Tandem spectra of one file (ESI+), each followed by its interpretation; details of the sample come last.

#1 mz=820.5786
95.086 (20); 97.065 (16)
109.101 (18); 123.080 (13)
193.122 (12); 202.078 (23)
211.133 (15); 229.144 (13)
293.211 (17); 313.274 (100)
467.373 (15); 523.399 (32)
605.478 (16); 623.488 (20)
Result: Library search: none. No formula scored well. Small ions: 109.101 C8H13+, 97.065 C6H9O+, 95.086 C7H11+. Observed at 674 s.

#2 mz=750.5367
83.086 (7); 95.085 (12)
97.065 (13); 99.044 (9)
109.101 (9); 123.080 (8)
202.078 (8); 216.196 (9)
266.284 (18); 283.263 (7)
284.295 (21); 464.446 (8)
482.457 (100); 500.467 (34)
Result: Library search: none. Tentative formulas, best first: C39H76NO12+ 0.77. Assuming C39H76NO12+: main product ions: 500.467 C30H62NO4+, 482.457 C30H60NO3+, 464.446 C30H58NO2+, 284.295 C18H38NO+, 283.263 C18H35O2+, 266.284 C18H36N+, 216.196 C12H26NO2+, 109.101 C8H13+, 99.044 C5H7O2+, 97.065 C6H9O+, 95.085 C7H11+, 83.086 C6H11+. Observed at 715 s.

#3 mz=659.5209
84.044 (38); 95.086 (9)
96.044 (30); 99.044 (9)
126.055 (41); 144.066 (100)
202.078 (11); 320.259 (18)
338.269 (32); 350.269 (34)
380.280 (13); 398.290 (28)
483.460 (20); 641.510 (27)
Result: Ion C36H71N2O8+, likely [M+H]+ of C36H70N2O8; structure open. Confidence 0.81. Observed at 730 s.
Peaks:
- 641.510 C36H69N2O7+ (H2O lost)
- 398.290 C22H40NO5+
- 350.269 C21H36NO3+
- 338.269 C20H36NO3+
- 320.259 C20H34NO2+
- 144.066 C6H10NO3+
- 126.055 C6H8NO2+
- 99.044 C5H7O2+
- 96.044 C5H6NO+
- 95.086 C7H11+
- 84.044 C4H6NO+

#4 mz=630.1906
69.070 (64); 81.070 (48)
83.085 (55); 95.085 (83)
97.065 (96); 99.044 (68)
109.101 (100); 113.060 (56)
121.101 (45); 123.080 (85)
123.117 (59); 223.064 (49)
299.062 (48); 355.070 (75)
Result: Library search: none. No formula scored well. Small ions: 113.060 C6H9O2+, 109.101 C8H13+, 99.044 C5H7O2+, 97.065 C6H9O+, 95.085 C7H11+, 83.085 C6H11+, 81.070 C6H9+, 69.070 C5H9+. Observed at 740 s.

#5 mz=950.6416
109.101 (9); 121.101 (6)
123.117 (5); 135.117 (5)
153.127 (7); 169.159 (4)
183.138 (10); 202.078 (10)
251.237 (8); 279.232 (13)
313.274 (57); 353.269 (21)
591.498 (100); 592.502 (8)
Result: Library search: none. No formula scored well. Small ions: 153.127 C10H17O+, 109.101 C8H13+. Observed at 754 s.

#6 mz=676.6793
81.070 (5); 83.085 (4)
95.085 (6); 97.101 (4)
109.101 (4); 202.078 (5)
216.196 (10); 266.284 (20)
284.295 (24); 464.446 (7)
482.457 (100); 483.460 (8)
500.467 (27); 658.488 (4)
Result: Tentative composition C44H87N2O2+. The selected precursor is its M+1 isotope peak. Observed at 766 s.

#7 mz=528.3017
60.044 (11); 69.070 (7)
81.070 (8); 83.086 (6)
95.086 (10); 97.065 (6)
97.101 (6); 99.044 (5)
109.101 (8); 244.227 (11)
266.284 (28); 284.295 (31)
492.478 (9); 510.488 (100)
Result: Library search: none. No formula scored well. Small ions: 109.101 C8H13+, 97.101 C7H13+, 97.065 C6H9O+, 95.086 C7H11+, 83.086 C6H11+, 81.070 C6H9+, 69.070 C5H9+, 60.044 C2H6NO+. Observed at 791 s.

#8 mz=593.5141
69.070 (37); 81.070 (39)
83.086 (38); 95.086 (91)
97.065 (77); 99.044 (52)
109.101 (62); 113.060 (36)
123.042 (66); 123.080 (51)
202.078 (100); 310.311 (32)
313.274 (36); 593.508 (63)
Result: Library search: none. No formula scored well. Small ions: 113.060 C6H9O2+, 109.101 C8H13+, 99.044 C5H7O2+, 97.065 C6H9O+, 95.086 C7H11+, 83.086 C6H11+, 81.070 C6H9+, 69.070 C5H9+. Observed at 803 s.

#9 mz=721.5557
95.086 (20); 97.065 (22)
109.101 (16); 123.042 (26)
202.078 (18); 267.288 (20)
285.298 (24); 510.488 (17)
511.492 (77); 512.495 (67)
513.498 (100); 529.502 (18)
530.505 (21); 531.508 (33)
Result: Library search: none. No formula scored well. Small ions: 109.101 C8H13+, 97.065 C6H9O+, 95.086 C7H11+. Observed at 812 s.

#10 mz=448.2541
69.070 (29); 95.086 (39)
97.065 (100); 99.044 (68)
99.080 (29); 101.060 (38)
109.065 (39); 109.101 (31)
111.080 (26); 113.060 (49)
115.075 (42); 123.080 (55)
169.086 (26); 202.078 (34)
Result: Tentative composition C21H38NO9+. This ion alone may not settle the call. Confidence 0.77. Observed at 827 s.
Peaks:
- 169.086 C9H13O3+
- 115.075 C6H11O2+
- 113.060 C6H9O2+
- 111.080 C7H11O+
- 109.101 C8H13+
- 109.065 C7H9O+
- 101.060 C5H9O2+
- 99.080 C6H11O+
- 99.044 C5H7O2+
- 97.065 C6H9O+
- 95.086 C7H11+
- 69.070 C5H9+

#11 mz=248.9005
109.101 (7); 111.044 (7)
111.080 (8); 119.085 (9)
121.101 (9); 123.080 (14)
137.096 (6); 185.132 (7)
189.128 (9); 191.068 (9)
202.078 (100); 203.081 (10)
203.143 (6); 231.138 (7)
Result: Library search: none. No formula scored well. Observed at 855 s.

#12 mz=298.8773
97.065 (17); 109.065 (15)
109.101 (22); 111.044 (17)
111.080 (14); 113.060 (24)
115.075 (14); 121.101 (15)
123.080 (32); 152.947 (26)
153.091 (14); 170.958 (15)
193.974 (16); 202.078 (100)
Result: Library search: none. No formula scored well. Small ions: 97.065 C6H9O+. Observed at 855 s.

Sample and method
Source given for the study: environmental samples
Method: laboratory 19
Extract: PPL solid-phase extraction
Material: algae extract
Dataset: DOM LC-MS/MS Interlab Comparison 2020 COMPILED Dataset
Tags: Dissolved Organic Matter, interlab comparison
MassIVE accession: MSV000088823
